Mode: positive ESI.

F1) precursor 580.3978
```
580.3972 100 "C34H55NNaO5+ (precursor)",
520.3761 25 "C32H51NNaO3+ loss of C2H4O2",
521.3798 8,
137.0456 5
```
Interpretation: Tentative composition C34H55NNaO5+. Elutes at 1036 s.
Structure candidates for C34H55NO5 [M+Na]+, most likely first: COC(=O)C12CCC(C(C)NC(C)=O)C1C1CCC3C4(C)CCC(OC(C)=O)C(C)(C)C4CCC3(C)C1(C)CC2, p=37%; other, p=63%

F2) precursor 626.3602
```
608.3521 100 "C35H50N3O4S+ loss of H2O",
504.3406 65,
609.3551 39,
505.3433 22,
141.0474 20 "C6H9N2S+",
548.3315 11 "C33H46N3O2S+ loss of C2H6O3",
610.3556 11,
143.0631 8 "C6H11N2S+",
199.0528 8,
292.1104 8,
129.0477 7 "C5H9N2S+",
262.1374 7,
191.1778 7,
362.2828 6,
506.3412 6,
549.3341 6,
248.1216 5 "C13H18N3S+",
260.1203 4
```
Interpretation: Tentative composition C35H52N3O5S+. Elutes at 1460 s.

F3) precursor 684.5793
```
684.5770 100 "C40H78NO7+ (precursor)",
474.3780 4 "C26H52NO6+",
162.0194 4,
446.3456 3 "C24H48NO6+"
```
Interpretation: Tentative composition C40H78NO7+. Elutes at 1077 s.

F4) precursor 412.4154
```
412.4147 100 "C26H54NO2+ (precursor)",
76.0759 20 "C3H10NO+",
394.4052 4 "C26H52NO+ loss of H2O"
```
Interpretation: Ion C26H54NO2+, likely [M+H]+ of C26H53NO2; structure open. Likely class: Fatty Acyls. Elutes at 1099 s.
Structure candidates for C26H53NO2 [M+H]+, most likely first: N-(3-hydroxypropyl)tricosanamide, CCCCCCCCCCCCCCCCCCCCCCC(=O)NCCCO, p=43%; N-(2-hydroxypropyl)tricosanamide, CCCCCCCCCCCCCCCCCCCCCCC(=O)NCC(C)O, p=19%; other, p=38%

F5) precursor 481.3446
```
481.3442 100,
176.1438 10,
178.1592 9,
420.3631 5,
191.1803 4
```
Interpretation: Ion formula C30H50KO2+; adduct and structure open. This ion alone may not settle the call. Elutes at 1052 s.

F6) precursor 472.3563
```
472.3566 100 "C33H46NO+ (precursor)",
266.1530 29 "C18H20NO+",
212.1429 23 "C15H18N+",
210.1269 21 "C15H16N+",
184.1113 17 "C13H14N+",
454.3464 11 "C33H44N+ loss of H2O",
238.1585 9 "C17H20N+",
191.1787 9,
224.1425 8 "C16H18N+",
105.0692 7 "C8H9+",
198.1268 7 "C14H16N+",
316.2050 7 "C23H26N+",
267.1567 7,
252.1736 6 "C18H22N+",
250.1587 6 "C18H20N+",
95.0850 5 "C7H11+",
455.3505 4,
211.1304 4
```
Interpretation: Ion C33H46NO+, likely [M+H]+ of C33H45NO; structure open. Elutes at 1486 s.
Structure candidates for C33H45NO [M+H]+, most likely first: CC1(C)CCCC2(C)C1CCC1(C)C3CCc4cn(CCc5ccccc5)cc4C3(C)C(=O)CC21 (in silico), p=18%; other, p=82%

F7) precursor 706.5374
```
184.0726 100 "C5H15NO4P+",
706.5374 25 "C38H77NO8P+ (precursor)",
185.0760 7,
536.5413 4
```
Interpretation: Ion C38H77NO8P+, likely [M+H]+ of C38H76NO8P; structure open. Likely class: Glycerophospholipids. Elutes at 1466 s.

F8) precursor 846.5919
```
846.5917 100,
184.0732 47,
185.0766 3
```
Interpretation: Tentative composition C47H86NNaO8P+. This ion alone may not settle the call. Elutes at 1095 s.

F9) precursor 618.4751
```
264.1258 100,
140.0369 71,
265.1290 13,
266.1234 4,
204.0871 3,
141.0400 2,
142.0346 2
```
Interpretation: Formula candidates: C34H68NO6S+ (score 0.36, explains 93%). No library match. Elutes at 1309 s.

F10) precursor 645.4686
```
503.4444 100,
504.4485 36,
129.0542 17 "C6H9O3+",
95.0852 16 "C7H11+",
645.4672 14 "C37H66NaO7+ (precursor)",
81.0699 10 "C6H9+",
109.1010 9 "C8H13+",
505.4514 6,
133.1014 6 "C10H13+",
121.1009 6 "C9H13+",
83.0854 5 "C6H11+",
119.0850 5 "C9H11+",
135.1163 5 "C10H15+",
411.3989 5 "C30H51+",
97.1011 5 "C7H13+",
107.0858 5 "C8H11+",
137.1319 4 "C10H17+",
147.1164 4 "C11H15+"
```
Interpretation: Tentative composition C37H66NaO7+. Elutes at 1047 s.

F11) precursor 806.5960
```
184.0728 100 "C5H15NO4P+",
806.5926 32 "C43H85NO10P+ (precursor)",
804.5782 22,
803.5674 9,
185.0762 5,
104.1067 4 "C5H14NO+",
803.6199 4,
802.5626 4,
124.9996 3,
86.0965 3,
802.6192 3
```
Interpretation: Tentatively the lipid PS 37:0 (C43H84NO10P, [M+H]+). Elutes at 1070 s.

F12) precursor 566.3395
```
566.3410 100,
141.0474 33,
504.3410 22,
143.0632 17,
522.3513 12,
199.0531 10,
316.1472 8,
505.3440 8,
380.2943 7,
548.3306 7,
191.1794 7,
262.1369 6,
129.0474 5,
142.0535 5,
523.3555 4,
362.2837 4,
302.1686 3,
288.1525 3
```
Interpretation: Mass differences fit H2O to 548.3306, CO2 to 522.3513. Formula: undetermined. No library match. Elutes at 1454 s.

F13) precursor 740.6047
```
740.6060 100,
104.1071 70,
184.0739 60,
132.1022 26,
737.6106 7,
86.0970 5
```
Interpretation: Small ions: 104.1071 C5H14NO+, 86.0970 C5H12N+. Formula candidates: C43H82NO8+ (score 0.46, explains 90%). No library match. Elutes at 1082 s.

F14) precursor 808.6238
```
184.0728 100 "C5H15NO4P+",
806.5925 19,
808.6133 12 "C47H87NO7P+ (precursor)",
185.0765 7,
805.5814 6,
804.5764 4,
86.0962 3,
104.1064 2,
146.9810 2,
168.0776 2
```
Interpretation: Tentative composition C47H87NO7P+. Elutes at 1067 s.

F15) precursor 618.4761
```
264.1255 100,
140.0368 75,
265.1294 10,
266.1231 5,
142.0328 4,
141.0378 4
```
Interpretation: Formula candidates: C34H68NO6S+ (score 0.30, explains 92%). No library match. Elutes at 1494 s.

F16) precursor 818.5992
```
184.0728 100 "C5H15NO4P+",
104.1069 21 "C5H14NO+",
818.5947 15 "C48H85NO7P+ (precursor)",
816.6359 10,
815.6233 7,
185.0757 6,
132.1019 5 "C6H14NO2+",
814.6187 5,
146.9811 4,
86.0965 3,
168.0782 3
```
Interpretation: Tentative composition C48H85NO7P+. A better scan would help confirm this. Elutes at 1069 s.

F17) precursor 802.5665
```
184.0730 100 "C5H15NO4P+",
802.5638 22 "C43H81NO10P+ (precursor)",
104.1071 16 "C5H14NO+",
800.6075 10,
185.0761 8,
787.5397 7,
132.1016 5 "C6H14NO2+",
798.6277 4,
86.0963 4 "C5H12N+",
788.5446 4 "C42H79NO10P+ loss of CH2",
124.9996 3,
186.0771 3,
799.6225 3
```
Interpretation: Tentative composition C43H81NO10P+. Elutes at 1071 s.

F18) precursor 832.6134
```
184.0730 100 "C5H15NO4P+",
832.6107 22 "C49H87NO7P+ (precursor)",
830.6629 10,
185.0765 6,
369.3357 4,
830.5953 3,
124.9998 3,
104.1071 3,
828.6382 2
```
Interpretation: Ion C49H87NO7P+, likely [M+H]+ of C49H86NO7P; structure open. Likely class: Glycerophospholipids. Elutes at 1084 s.

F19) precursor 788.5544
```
184.0729 100,
146.9816 18 "C2H5NaO4P+",
788.5586 15 "C44H80NNaO7P+ (precursor)",
86.0964 6 "C5H12N+",
185.0762 5,
786.6328 4,
283.0189 3
```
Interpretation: Tentative composition C44H80NNaO7P+. A better scan would help confirm this. Elutes at 1303 s.

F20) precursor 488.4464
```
488.4460 100 "C32H58NO2+ (precursor)",
443.3886 37 "C30H51O2+ loss of C2H7N",
444.3915 12,
425.3786 7 "C30H49O+ loss of C2H9NO",
149.1327 6 "C11H17+",
177.1627 3 "C13H21+",
109.1017 3 "C8H13+",
139.1116 3 "C9H15O+",
135.1168 3 "C10H15+",
426.3808 3,
111.1166 3 "C8H15+",
107.0854 3 "C8H11+",
121.1012 3 "C9H13+",
123.1170 3 "C9H15+",
167.1436 2 "C11H19O+",
277.2519 2 "C19H33O+",
95.0860 2 "C7H11+"
```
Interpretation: Tentative composition C32H58NO2+. Elutes at 1051 s.

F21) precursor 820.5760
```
184.0726 100 "C5H15NO4P+",
820.5753 32 "C43H83NO11P+ (precursor)",
185.0752 6,
818.5657 4,
86.0961 3,
124.9991 2
```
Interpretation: Tentative composition C43H83NO11P+. Likely class: Glycerophospholipids. Elutes at 1497 s.

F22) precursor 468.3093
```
468.3101 100 "C29H42NO4+ (precursor)",
166.0857 37 "C9H12NO2+",
164.0699 28 "C9H10NO2+",
152.0700 19 "C8H10NO2+",
408.2888 19 "C27H38NO2+ loss of C2H4O2",
178.0855 14 "C10H12NO2+",
270.1483 13 "C17H20NO2+",
138.0545 12 "C7H8NO2+",
191.1788 11,
204.1017 9 "C12H14NO2+",
95.0849 7 "C7H11+",
409.2929 7,
284.1647 6 "C18H22NO2+",
109.1005 6 "C8H13+",
230.1177 5 "C14H16NO2+",
206.1168 5 "C12H16NO2+",
218.1173 4 "C13H16NO2+",
192.1012 4 "C11H14NO2+"
```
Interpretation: Ion C29H42NO4+, likely [M+H]+ of C29H41NO4; structure open. Likely class: Prenol lipids. Elutes at 1479 s.

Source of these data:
Sample origin: Hyrtios (sponge)
Study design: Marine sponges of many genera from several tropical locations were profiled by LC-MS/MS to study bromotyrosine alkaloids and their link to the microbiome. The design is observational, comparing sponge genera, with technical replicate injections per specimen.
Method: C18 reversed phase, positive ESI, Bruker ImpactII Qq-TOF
Extract: dichloromethane-methanol (1:1)
Material: frozen sponge tissue
Setting: Solomon Islands
Title: Mass spec data for marine sponges of disparate phylogeny
MassIVE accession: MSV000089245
